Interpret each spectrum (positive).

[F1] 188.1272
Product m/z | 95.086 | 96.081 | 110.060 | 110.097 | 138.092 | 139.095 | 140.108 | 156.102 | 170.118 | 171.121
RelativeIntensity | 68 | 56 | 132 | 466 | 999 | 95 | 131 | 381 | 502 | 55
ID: Losses from the precursor: H2O to 170.118, CH4O to 156.102. Small ions: 170.118 C9H16NO2+, 156.102 C8H14NO2+, 140.108 C8H14NO+, 110.097 C7H12N+, 96.081 C6H10N+, 95.086 C7H11+. Eluted at 2.5 min.

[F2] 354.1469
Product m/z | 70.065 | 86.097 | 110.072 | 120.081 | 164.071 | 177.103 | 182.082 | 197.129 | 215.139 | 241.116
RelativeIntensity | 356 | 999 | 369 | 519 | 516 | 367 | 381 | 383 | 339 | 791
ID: Small ions: 120.081 C8H10N+, 110.072 C5H8N3+, 86.097 C5H12N+, 70.065 C4H8N+. Commonly read as 120.081 (phenylalanine immonium), 110.072 (histidine immonium), 86.097 (leucine or isoleucine immonium), though other structures fit. Eluted at 2.5 min.

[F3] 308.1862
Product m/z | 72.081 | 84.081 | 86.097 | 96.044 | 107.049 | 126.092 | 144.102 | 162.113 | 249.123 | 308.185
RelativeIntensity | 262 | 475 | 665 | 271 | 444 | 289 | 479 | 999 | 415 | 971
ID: Formula candidates: C17H26NO4+ (score 0.78, explains 90%). Assuming C17H26NO4+: fragment formulas: 162.113 C7H16NO3+, 144.102 C7H14NO2+, 126.092 C7H12NO+, 107.049 C7H7O+, 96.044 C5H6NO+, 86.097 C5H12N+, 84.081 C5H10N+, 72.081 C4H10N+. Eluted at 2.6 min.

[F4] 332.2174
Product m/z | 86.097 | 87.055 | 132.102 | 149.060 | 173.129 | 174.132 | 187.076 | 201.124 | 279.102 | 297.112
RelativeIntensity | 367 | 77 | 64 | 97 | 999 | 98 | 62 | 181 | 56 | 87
annotation | C5H12N+ | C3H7N2O+ | C6H14NO2+ | C9H9O2+ | C8H17N2O2+ | - | - | C9H17N2O3+ | - | -
ID: [M+H]+ of C15H29N3O5; a weak lead is Ser-Ile-Leu, CCC(C)C(NC(=O)C(N)CO)C(=O)NC(CC(C)C)C(=O)O or something close to it. Likely class: Carboxylic acids and derivatives. (p = 0.51). Eluted at 2.6 min.
Candidates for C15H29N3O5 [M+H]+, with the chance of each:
- Ser-Ile-Ile, CCC(C)C(NC(=O)C(NC(=O)C(N)CO)C(C)CC)C(=O)O (0.16)
- Ser-Ile-Leu, CCC(C)C(NC(=O)C(N)CO)C(=O)NC(CC(C)C)C(=O)O (0.10)
- Ser-Leu-Leu, CC(C)CC(NC(=O)C(CC(C)C)NC(=O)C(N)CO)C(=O)O (0.04)
- Ser-Leu-Ile, CCC(C)C(NC(=O)C(CC(C)C)NC(=O)C(N)CO)C(=O)O (0.04)
- not listed (0.66)

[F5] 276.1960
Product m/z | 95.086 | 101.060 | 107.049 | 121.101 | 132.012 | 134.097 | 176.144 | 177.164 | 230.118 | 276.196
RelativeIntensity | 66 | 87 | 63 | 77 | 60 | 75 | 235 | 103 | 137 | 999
annotation | C7H11+ | C5H9O2+ | C7H7O+ | C9H13+ | - | C9H12N+ | C12H18N+ | C13H21+ (loss of C4H5NO2) | - | C17H26NO2+ precursor
ID: Tentative composition C17H26NO2+. (p = 0.80). Eluted at 3.0 min.

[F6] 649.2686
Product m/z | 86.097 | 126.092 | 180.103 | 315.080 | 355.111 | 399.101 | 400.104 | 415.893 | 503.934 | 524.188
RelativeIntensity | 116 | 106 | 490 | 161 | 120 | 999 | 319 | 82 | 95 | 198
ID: Small ions: 126.092 C7H12NO+, 86.097 C5H12N+. Eluted at 3.4 min.

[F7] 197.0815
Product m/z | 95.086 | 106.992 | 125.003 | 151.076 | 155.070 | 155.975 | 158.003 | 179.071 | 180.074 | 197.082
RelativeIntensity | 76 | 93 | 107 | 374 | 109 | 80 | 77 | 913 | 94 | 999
annotation | C7H11+ | - | - | C9H11O2+ (loss of CH2O2) | C8H11O3+ (loss of C2H2O) | - | - | C10H11O3+ (loss of H2O) | - | C10H13O4+ precursor
ID: [M+H]+ of C10H12O4; a weak lead is Xanthoxylin, COc1cc(O)c(C(C)=O)c(OC)c1 or something close to it. This scan alone may not settle the call. (p = 0.51). Eluted at 4.4 min.
Candidates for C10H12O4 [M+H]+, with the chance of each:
- Xanthoxylin, COc1cc(O)c(C(C)=O)c(OC)c1 (0.30)
- not listed (0.70)

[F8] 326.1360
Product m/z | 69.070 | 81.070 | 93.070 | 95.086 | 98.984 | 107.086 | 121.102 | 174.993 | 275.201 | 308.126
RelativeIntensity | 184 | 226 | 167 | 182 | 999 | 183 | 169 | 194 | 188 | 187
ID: Losses from the precursor: H2O to 308.126. Formula candidates: C12H25NO7P+ (score 0.55, explains 77%). The first would be C12H24NO7P as [M+H]+. Assuming C12H25NO7P+: fragments: 308.126 C12H23NO6P+, 121.102 C9H13+, 107.086 C8H11+, 98.984 H4O4P+, 95.086 C7H11+, 93.070 C7H9+, 81.070 C6H9+, 69.070 C5H9+. Eluted at 4.6 min.

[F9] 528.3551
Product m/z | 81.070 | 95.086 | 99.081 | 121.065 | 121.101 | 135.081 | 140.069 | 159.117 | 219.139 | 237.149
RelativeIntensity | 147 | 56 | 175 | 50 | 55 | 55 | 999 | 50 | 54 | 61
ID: Small ions: 135.081 C9H11O+, 121.101 C9H13+, 121.065 C8H9O+, 99.081 C6H11O+, 95.086 C7H11+, 81.070 C6H9+. Eluted at 4.6 min.

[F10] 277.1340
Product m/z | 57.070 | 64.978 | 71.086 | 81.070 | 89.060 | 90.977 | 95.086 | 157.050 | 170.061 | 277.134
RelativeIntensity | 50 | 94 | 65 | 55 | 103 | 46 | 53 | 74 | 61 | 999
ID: Small ions: 95.086 C7H11+, 81.070 C6H9+, 71.086 C5H11+, 57.070 C4H9+. Eluted at 5.1 min.

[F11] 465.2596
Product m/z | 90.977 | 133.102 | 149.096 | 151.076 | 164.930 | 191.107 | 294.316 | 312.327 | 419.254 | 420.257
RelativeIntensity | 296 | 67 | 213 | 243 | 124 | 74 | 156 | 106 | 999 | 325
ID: Losses from the precursor: CH2O2 to 419.254. Small ions: 149.096 C10H13O+, 133.102 C10H13+. Eluted at 5.9 min.

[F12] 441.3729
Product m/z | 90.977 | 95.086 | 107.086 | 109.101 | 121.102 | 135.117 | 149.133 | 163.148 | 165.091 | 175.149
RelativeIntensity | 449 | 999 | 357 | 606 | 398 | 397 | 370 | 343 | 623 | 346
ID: Small ions: 163.148 C12H19+, 149.133 C11H17+, 135.117 C10H15+, 121.102 C9H13+, 109.101 C8H13+, 107.086 C8H11+, 95.086 C7H11+. Eluted at 6.0 min.

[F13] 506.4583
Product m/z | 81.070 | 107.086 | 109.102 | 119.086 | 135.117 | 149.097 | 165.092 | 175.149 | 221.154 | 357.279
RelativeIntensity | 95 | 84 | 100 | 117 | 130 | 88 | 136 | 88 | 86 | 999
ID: Formula candidates: C32H60NO3+ (score 0.53, explains 81%). Assuming C32H60NO3+: peaks explained: 221.154 C14H21O2+, 175.149 C13H19+, 165.092 C10H13O2+, 149.097 C10H13O+, 135.117 C10H15+, 119.086 C9H11+, 109.102 C8H13+, 107.086 C8H11+, 81.070 C6H9+. Eluted at 6.7 min.

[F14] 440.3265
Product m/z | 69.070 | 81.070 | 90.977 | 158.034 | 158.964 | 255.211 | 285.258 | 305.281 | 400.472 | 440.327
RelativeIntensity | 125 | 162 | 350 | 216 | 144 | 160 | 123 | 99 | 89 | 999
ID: Small ions: 81.070 C6H9+, 69.070 C5H9+. Eluted at 6.9 min.

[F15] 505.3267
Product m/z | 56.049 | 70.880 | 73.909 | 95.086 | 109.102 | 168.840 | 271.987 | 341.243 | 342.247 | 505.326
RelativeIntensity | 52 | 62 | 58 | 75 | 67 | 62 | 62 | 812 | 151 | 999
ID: Small ions: 109.102 C8H13+, 95.086 C7H11+, 56.049 C3H6N+. Eluted at 7.0 min.

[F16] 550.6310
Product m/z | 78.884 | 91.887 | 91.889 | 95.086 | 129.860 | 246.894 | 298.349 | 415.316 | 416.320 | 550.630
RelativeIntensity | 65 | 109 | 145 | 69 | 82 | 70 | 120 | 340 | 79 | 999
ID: Reads as inorganic or metal-containing ion. (p = 0.65). Eluted at 8.0 min.

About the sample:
Source: Homo sapiens
Instrument: Q Exactive
Run details: method: Q Exactive, C18 reverse phase, positive mode; material: feces; extract: methanol-water (1:1); material form: aqueous; treatment: vegan diet
Project: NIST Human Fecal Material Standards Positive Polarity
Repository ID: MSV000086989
